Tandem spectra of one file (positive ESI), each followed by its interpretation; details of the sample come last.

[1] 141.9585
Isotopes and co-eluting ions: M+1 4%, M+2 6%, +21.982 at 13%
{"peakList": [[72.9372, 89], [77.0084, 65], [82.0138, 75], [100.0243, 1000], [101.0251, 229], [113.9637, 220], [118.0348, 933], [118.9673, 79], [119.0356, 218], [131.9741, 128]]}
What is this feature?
Likely inorganic or metal-containing ion. A better scan would help confirm this. Estimated probability 0.78. RT 1.3 min. Energy setting: 25.

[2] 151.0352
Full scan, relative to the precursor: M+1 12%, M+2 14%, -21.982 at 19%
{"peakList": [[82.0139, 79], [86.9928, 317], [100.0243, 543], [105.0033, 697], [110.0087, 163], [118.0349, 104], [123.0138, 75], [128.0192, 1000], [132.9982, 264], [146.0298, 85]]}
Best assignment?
Probably not a sample metabolite as such: magnesium adduct ion, MgC5H7N2O2+. Estimated probability 0.79. RT 1.3 min. Energy setting: 25.

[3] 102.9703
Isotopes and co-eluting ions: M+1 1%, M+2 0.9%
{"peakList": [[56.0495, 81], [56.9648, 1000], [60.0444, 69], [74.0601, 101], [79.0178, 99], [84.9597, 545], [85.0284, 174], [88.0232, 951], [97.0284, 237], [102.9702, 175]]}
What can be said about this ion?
Mass differences fit H2O to 84.9597, CH2O2 to 56.9648. RT 1.4 min. Energy setting: 25.

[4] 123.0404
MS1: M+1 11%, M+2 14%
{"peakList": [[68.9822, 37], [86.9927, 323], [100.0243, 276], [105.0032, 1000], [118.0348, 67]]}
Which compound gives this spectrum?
Probably not a sample metabolite as such: magnesium adduct ion, MgC4H7N2O+. A better scan would help confirm this. Estimated probability 0.83. RT 1.3 min. Energy setting: 25.

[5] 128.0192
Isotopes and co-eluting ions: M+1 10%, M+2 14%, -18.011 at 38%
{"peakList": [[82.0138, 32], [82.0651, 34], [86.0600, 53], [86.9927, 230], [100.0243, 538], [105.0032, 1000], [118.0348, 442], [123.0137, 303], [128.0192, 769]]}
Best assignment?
Probably not a sample metabolite as such: magnesium adduct ion, MgC3H6NO3+. Estimated probability 0.73. RT 1.3 min. Energy setting: 25.

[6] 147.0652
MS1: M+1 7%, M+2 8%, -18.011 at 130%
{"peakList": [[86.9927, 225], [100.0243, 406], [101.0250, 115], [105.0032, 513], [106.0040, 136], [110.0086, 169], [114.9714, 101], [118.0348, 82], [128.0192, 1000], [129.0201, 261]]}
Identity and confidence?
Ion C6H11O4+, likely [M+H]+ of C6H10O4; structure open. Much of the strong signal is not assigned to this ion. RT 1.3 min. Energy setting: 25.

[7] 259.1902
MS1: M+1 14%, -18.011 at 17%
{"peakList": [[55.0543, 78, "C4H7+"], [57.0699, 156, "C4H9+"], [71.0855, 191, "C5H11+"], [83.0491, 89, "C5H7O+"], [101.0596, 872, "C5H9O2+"], [111.0440, 845, "C6H7O2+"], [129.0545, 1000, "C6H9O3+"], [130.0577, 39], [147.0650, 701, "C6H11O4+"], [202.0777, 113]]}
Best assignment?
[M+H]+ of C14H26O4; probably Mono(2-ethylhexyl) adipate, CCCCC(CC)COC(=O)CCCCC(=O)O or a near isomer. Estimated probability 0.83. RT 1.0 min. Energy setting: 25.
Structure candidates for C14H26O4 [M+H]+, most likely first: 20% Mono(2-ethylhexyl) adipate, CCCCC(CC)COC(=O)CCCCC(=O)O; 4% Diisobutyl adipate, CC(C)COC(=O)CCCCC(=O)OCC(C)C; 76% not listed

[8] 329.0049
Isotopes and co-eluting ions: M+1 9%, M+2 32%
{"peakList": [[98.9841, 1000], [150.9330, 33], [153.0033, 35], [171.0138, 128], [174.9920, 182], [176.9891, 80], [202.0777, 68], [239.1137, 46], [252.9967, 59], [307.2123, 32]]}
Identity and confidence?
Ion formula probably C9H19Cl3O4P+. What was isolated is the M+2 isotope of that ion. Estimated probability 0.77. RT 1.3 min. Energy setting: 25.

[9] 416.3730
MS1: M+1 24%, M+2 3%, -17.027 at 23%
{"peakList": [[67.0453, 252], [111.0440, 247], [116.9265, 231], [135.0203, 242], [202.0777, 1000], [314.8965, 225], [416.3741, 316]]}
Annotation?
Ion formula probably C24H50NO4+. RT 0.9 min. Energy setting: 25.

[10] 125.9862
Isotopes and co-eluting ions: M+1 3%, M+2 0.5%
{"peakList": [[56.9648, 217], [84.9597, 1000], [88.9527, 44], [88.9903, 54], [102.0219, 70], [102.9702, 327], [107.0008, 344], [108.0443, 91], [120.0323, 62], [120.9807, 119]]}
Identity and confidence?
Probably not a sample metabolite as such: calcium adduct ion, CaC3H4NO2+. Estimated probability 0.65. RT 1.3 min. Energy setting: 25.

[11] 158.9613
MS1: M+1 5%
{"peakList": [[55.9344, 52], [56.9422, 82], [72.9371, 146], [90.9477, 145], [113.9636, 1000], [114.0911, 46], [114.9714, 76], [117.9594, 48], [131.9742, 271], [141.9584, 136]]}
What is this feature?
Likely inorganic or metal-containing ion. Estimated probability 0.80. RT 0.9 min. Energy setting: 25.

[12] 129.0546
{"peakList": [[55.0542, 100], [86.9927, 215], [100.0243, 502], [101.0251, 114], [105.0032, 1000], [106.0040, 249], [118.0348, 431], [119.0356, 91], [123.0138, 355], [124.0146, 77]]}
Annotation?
Ion formula probably C6H9O3+. Much of the strong signal is not assigned to this ion. The spectrum may be mixed. RT 1.4 min. Energy setting: 25.

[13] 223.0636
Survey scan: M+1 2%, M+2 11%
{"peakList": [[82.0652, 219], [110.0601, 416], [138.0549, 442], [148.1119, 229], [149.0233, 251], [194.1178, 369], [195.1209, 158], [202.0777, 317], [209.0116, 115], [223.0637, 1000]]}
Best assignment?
Fragments with one fitting formula: 110.0601 C6H8NO+, 82.0652 C5H8N+. RT 1.1 min. Energy setting: 25.

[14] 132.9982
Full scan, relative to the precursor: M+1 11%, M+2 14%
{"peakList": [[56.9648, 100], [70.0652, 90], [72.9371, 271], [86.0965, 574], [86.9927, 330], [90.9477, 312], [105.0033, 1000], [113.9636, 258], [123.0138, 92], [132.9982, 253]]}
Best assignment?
Mass differences fit CO to 105.0033, CH2O2 to 86.9927. RT 1.4 min. Energy setting: 25.

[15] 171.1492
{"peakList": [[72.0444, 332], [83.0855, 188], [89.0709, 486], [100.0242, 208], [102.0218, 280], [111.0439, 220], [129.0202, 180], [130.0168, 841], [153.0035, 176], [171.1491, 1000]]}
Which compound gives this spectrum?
Ion formula probably C9H19N2O+. This spectrum alone may not be enough to confirm it. The spectrum may be mixed. RT 1.2 min. Energy setting: 25.

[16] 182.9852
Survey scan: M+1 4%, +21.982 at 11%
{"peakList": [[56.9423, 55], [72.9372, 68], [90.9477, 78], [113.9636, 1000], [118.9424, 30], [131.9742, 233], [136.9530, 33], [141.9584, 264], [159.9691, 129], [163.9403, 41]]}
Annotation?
Likely inorganic or metal-containing ion. Estimated probability 0.80. RT 1.1 min. Energy setting: 25.

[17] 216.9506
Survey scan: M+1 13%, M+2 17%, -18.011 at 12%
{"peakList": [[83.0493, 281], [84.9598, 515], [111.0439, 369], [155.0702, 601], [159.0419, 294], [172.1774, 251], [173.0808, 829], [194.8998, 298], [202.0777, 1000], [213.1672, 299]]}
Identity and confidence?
Likely inorganic or metal-containing ion. A better scan would help confirm this. Estimated probability 0.78. RT 1.4 min. Energy setting: 25.

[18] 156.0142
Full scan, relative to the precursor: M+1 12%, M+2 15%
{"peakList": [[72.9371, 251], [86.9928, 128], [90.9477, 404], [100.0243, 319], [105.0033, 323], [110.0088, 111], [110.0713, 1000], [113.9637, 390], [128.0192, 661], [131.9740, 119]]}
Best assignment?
Mass differences fit CO to 128.0192, CH2O2 to 110.0088. RT 1.4 min. Energy setting: 25.

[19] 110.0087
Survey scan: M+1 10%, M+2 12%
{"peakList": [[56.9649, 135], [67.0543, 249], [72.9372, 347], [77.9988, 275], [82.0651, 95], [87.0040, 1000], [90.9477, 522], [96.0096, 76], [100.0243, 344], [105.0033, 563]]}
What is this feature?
Probably not a sample metabolite as such: magnesium adduct ion, MgC3H4NO2+. A better scan would help confirm this. Estimated probability 0.81. RT 1.3 min. Energy setting: 25.

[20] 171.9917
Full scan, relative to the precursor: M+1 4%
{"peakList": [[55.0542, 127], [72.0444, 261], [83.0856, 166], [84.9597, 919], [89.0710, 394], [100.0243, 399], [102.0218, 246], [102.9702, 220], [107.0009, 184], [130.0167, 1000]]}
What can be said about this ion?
Unassigned. RT 1.4 min. Energy setting: 25.

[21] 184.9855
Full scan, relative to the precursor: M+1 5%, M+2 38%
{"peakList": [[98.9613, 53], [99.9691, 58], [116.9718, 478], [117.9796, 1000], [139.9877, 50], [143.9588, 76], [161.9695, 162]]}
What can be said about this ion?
Likely inorganic or metal-containing ion. Estimated probability 0.80. RT 1.1 min. Energy setting: 25.

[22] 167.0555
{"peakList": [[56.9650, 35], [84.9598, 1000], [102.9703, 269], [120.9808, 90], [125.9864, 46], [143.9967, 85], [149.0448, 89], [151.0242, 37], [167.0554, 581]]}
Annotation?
Likely siloxane background ion. A better scan would help confirm this. Estimated probability 0.93. The spectrum may be mixed. RT 1.3 min. Energy setting: 25.

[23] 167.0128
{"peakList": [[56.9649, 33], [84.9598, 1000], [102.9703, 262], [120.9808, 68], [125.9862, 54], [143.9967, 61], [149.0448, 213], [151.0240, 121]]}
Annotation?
Probably not a sample metabolite as such: calcium adduct ion, CaC5H7N2O2+. Estimated probability 0.51. The spectrum may be mixed. RT 1.4 min. Energy setting: 25.

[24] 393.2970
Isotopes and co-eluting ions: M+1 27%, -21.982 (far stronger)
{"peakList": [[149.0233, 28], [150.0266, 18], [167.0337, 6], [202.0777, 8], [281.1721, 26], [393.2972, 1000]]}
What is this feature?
Likely Di(2-ethylhexyl) adipate, CCCCC(CC)COC(=O)CCCCC(=O)OCC(CC)CCCC (C22H42O4, [M+Na]+). RT 1.4 min. Energy setting: 25.

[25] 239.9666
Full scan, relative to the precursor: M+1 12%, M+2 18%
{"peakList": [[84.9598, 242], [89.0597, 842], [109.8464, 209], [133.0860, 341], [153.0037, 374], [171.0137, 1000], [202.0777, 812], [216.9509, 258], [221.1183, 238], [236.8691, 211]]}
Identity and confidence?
Likely inorganic or metal-containing ion. A better scan would help confirm this. Estimated probability 0.78. RT 1.4 min. Energy setting: 25.

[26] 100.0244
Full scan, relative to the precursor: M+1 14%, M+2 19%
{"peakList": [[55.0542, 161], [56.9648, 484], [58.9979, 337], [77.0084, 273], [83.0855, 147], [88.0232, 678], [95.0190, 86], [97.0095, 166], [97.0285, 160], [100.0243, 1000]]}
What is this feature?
Probably not a sample metabolite as such: magnesium adduct ion, MgC2H6NO2+. Estimated probability 0.66. RT 1.3 min. Energy setting: 25.

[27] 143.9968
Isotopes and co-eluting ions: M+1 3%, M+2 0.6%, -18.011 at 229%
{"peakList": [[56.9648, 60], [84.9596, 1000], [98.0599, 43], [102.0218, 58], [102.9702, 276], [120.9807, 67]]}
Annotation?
Probably not a sample metabolite as such: calcium adduct ion, CaC4H5N2Na+. Estimated probability 0.80. RT 1.3 min. Energy setting: 25.

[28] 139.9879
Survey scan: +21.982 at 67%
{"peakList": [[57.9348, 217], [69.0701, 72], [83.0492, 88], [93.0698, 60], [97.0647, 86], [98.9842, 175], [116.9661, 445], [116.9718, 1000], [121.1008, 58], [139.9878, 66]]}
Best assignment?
Likely inorganic or metal-containing ion. Estimated probability 0.80. RT 1.1 min. Energy setting: 25.

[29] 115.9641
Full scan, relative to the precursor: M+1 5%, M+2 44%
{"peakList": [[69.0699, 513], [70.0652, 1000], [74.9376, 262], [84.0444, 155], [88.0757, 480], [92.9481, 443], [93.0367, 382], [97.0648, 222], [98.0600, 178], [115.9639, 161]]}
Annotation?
Not annotated. RT 1.1 min. Energy setting: 25.

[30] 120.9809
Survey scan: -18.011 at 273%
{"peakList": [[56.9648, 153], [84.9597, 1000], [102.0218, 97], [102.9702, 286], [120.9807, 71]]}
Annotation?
Likely inorganic or metal-containing ion. A better scan would help confirm this. Estimated probability 0.78. RT 1.4 min. Energy setting: 25.

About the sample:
Organism or sample type: Homo sapiens
Acquired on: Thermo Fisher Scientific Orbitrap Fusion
Material: breast milk
Extract: methanol
Clinical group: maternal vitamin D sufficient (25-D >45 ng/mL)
Sample: chromatography: Reversed phase; Phenomenex Luna C18 (100 mm x 1 mm, 3-micron, 100 angstrom Pore); vitamin d status: High
Dataset: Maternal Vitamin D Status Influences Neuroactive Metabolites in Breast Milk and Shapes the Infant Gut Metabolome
